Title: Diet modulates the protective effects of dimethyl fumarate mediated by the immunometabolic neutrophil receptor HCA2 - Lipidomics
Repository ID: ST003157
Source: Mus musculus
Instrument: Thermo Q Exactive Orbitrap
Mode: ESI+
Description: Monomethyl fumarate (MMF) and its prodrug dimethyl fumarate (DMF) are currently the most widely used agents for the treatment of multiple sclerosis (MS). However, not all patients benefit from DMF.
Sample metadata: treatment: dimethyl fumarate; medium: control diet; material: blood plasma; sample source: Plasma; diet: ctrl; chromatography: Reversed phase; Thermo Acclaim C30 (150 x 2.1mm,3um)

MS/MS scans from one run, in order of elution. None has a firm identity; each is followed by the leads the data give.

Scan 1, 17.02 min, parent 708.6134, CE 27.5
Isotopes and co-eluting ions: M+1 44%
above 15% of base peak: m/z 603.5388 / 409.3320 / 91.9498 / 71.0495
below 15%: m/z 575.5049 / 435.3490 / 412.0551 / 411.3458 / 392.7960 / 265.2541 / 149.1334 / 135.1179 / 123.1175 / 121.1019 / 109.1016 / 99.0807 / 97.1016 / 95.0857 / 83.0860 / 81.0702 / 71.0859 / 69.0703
Likely formula C43H78O6 ([M+NH4]+, ion C43H82NO6+). Class: Glycerolipids.
Assigned peaks: 69.0703: C5H9+ | 71.0495: C4H7O+ | 71.0859: C5H11+ | 81.0702: C6H9+ | 83.0860: C6H11+ | 95.0857: C7H11+ | 97.1016: C7H13+ | 99.0807: C6H11O+ | 109.1016: C8H13+ | 121.1019: C9H13+ | 123.1175: C9H15+ | 135.1179: C10H15+ | 149.1334: C11H17+ | 265.2541: C18H33O+ | 409.3320: C25H45O4+ | 411.3458: C25H47O4+ | 435.3490: C27H47O4+ | 575.5049: C37H67O4+ | 603.5388: C39H71O4+

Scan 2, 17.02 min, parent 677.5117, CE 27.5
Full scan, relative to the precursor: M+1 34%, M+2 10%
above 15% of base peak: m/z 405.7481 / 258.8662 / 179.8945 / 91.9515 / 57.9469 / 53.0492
Composition C39H74KO6+; not identified further. This ion alone may not settle the call. Much of the strong signal is not assigned to this ion.

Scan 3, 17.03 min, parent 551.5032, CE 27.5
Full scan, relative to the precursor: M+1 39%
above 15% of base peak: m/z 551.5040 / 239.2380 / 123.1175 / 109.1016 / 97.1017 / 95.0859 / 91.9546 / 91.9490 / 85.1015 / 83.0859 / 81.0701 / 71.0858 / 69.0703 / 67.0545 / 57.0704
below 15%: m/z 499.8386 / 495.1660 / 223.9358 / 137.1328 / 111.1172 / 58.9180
Best ion formula, uncertain: C35H67O4+.
Assigned peaks: 57.0704: C4H9+ | 67.0545: C5H7+ | 69.0703: C5H9+ | 71.0858: C5H11+ | 81.0701: C6H9+ | 83.0859: C6H11+ | 85.1015: C6H13+ | 95.0859: C7H11+ | 97.1017: C7H13+ | 109.1016: C8H13+ | 111.1172: C8H15+ | 123.1175: C9H15+ | 137.1328: C10H17+ | 239.2380: C16H31O+ | 551.5040: C35H67O4+ precursor

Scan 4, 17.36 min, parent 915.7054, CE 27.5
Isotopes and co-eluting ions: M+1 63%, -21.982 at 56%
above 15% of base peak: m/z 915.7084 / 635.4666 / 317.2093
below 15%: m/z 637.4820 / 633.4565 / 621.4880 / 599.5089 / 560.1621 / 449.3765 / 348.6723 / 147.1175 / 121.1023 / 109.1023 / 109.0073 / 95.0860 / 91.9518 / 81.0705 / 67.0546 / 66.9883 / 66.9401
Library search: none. No formula scored well. Small ions: 121.1023 C9H13+, 95.0860 C7H11+, 81.0705 C6H9+, 67.0546 C5H7+.

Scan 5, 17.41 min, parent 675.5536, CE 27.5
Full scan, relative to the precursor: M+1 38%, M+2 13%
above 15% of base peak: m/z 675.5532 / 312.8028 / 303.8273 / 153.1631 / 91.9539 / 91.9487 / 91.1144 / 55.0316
Reads as inorganic or metal-containing ion.

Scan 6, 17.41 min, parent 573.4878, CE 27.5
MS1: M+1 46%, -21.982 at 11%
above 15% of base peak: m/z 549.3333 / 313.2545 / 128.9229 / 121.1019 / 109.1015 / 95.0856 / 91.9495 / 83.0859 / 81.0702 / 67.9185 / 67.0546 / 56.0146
Best ion formula, uncertain: C37H65O4+.
Assigned peaks: 67.0546: C5H7+ | 81.0702: C6H9+ | 83.0859: C6H11+ | 95.0856: C7H11+ | 109.1015: C8H13+ | 121.1019: C9H13+ | 313.2545: C22H33O+

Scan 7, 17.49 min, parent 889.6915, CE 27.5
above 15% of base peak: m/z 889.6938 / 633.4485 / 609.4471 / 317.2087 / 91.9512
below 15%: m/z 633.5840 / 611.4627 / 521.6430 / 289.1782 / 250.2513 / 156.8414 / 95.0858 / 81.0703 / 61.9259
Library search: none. No formula scored well. Small ions: 95.0858 C7H11+, 81.0703 C6H9+. The spectrum may be mixed.

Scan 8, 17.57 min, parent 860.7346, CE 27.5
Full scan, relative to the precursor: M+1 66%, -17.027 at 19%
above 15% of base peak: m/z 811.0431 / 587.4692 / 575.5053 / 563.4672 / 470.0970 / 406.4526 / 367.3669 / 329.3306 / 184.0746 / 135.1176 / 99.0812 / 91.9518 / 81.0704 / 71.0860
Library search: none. No formula scored well. Small ions: 135.1176 C10H15+, 81.0704 C6H9+, 71.0860 C5H11+.

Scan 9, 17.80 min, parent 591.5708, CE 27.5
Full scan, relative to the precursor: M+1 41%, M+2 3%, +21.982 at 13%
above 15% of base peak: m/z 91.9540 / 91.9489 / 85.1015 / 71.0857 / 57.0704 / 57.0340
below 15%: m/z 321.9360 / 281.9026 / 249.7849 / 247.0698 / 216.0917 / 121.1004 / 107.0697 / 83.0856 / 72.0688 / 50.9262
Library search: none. Formula candidates: C39H75O3+ (59% of fragment height). The first would be C39H74O3 as [M+H]+. If C39H75O3+: fragments: 121.1004 C9H13+, 107.0697 C4H11O3+, 85.1015 C6H13+, 83.0856 C6H11+, 71.0857 C5H11+, 57.0704 C4H9+, 57.0340 C3H5O+.

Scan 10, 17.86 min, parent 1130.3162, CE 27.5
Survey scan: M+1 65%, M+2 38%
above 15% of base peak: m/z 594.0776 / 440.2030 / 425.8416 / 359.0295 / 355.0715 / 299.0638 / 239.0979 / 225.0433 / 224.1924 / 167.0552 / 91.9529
Reads as siloxane background ion. This scan alone may not settle the call.

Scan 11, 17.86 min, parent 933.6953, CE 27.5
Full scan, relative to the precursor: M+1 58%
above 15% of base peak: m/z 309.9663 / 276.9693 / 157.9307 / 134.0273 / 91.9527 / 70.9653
Composition C57H98KO7+; not identified further. This ion alone may not settle the call. Much of the strong signal is not assigned to this ion.

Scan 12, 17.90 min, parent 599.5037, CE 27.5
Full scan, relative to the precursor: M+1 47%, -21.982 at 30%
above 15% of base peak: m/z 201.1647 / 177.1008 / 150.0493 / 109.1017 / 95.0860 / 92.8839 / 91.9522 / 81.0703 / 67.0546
Best ion formula, uncertain: C39H67O4+.
Assigned peaks: 67.0546: C5H7+ | 81.0703: C6H9+ | 95.0860: C7H11+ | 109.1017: C8H13+ | 201.1647: C15H21+

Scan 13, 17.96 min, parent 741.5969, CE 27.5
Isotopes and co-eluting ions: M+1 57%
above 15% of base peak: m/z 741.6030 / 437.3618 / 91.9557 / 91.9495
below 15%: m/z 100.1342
Composition C45H82NaO6+; not identified further. This scan alone may not settle the call.

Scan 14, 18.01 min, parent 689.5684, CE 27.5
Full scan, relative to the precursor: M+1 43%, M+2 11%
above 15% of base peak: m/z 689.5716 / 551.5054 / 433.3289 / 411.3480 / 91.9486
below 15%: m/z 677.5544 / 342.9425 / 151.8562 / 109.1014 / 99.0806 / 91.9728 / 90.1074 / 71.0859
Likely formula C41H78O6 ([M+Na]+, ion C41H78NaO6+).
Assigned peaks: 71.0859: C5H11+ | 99.0806: C6H11O+ | 109.1014: C8H13+ | 433.3289: C25H46NaO4+ | 689.5716: C41H78NaO6+ precursor

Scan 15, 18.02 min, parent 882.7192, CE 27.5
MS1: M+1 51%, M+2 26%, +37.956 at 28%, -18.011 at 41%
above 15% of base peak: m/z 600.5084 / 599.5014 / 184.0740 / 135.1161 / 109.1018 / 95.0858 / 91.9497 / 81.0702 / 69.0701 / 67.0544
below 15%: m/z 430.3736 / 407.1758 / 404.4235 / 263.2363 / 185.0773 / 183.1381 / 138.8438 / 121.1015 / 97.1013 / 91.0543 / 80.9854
Probably PC O-44:4, C52H98NO7P, as [M+H]+. The selected precursor is its M+2 isotope peak.

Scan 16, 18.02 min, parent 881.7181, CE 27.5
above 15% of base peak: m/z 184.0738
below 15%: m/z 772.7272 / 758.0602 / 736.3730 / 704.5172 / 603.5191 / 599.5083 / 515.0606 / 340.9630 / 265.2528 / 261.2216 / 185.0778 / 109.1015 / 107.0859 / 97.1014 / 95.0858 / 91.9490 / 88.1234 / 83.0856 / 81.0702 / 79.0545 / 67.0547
Tentatively the lipid PC O-44:4 (C52H98NO7P, [M+H]+). The selected precursor is its M+1 isotope peak. The spectrum may be mixed.

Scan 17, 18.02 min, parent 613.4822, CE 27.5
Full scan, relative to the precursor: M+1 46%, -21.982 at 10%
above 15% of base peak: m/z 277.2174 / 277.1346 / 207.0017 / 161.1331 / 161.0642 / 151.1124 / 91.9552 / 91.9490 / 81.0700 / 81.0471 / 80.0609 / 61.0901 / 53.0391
Best ion formula, uncertain: C39H65O5+. This spectrum alone may not be enough to confirm it. Much of the strong signal is not assigned to this ion.

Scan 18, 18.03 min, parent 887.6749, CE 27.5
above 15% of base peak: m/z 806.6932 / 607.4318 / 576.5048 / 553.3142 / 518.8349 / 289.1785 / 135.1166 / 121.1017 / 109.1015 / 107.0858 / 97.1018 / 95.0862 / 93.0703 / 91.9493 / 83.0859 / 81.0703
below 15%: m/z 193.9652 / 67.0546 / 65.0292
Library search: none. No formula scored well. Small ions: 121.1017 C9H13+, 109.1015 C8H13+, 107.0858 C8H11+, 97.1018 C7H13+, 95.0862 C7H11+, 93.0703 C7H9+, 83.0859 C6H11+, 81.0703 C6H9+, 67.0546 C5H7+. The spectrum may be mixed.

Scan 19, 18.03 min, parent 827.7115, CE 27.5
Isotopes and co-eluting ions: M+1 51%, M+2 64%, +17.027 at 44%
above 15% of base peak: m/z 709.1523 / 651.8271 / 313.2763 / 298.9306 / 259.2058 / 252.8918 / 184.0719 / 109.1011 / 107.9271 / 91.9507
Best ion formula, uncertain: C53H95O6+. Much of the strong signal is not assigned to this ion.

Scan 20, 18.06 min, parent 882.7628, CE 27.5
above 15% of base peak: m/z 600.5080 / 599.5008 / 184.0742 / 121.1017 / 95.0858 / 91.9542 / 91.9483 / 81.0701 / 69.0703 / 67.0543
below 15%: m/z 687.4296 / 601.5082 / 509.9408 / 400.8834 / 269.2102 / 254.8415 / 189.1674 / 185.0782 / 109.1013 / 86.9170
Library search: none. No formula scored well. Small ions: 121.1017 C9H13+, 109.1013 C8H13+, 95.0858 C7H11+, 81.0701 C6H9+, 69.0703 C5H9+, 67.0543 C5H7+. The spectrum may be mixed.

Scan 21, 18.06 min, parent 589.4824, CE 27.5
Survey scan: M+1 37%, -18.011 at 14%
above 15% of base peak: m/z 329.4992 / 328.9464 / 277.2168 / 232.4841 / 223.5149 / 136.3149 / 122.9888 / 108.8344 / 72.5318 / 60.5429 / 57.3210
Best ion formula, uncertain: C37H65O5+.

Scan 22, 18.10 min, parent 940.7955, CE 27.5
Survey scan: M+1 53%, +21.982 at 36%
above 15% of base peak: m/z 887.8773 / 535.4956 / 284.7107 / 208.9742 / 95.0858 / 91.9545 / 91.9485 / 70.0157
Best ion formula, uncertain: C59H106NO7+. Much of the strong signal is not assigned to this ion.
